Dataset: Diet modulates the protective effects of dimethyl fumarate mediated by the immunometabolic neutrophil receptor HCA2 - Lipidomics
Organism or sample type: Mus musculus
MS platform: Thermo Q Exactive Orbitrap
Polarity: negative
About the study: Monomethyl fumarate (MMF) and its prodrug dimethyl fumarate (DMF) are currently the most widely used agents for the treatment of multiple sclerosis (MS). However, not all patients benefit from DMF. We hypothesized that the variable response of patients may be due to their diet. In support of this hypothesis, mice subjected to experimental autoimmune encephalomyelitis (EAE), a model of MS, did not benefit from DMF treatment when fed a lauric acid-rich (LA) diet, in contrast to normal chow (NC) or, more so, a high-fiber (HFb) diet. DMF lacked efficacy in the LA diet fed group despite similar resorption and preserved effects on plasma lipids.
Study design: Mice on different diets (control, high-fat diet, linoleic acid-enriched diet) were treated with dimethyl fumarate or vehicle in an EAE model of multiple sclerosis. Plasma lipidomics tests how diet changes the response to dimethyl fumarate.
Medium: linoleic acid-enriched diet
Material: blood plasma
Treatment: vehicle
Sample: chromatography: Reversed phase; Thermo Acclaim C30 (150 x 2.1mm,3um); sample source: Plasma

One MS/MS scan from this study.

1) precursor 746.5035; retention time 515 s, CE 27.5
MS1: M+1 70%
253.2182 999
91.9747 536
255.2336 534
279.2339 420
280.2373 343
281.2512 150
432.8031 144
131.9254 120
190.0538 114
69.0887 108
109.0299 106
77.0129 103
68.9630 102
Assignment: Best ion formula, uncertain: C40H74O10P-.
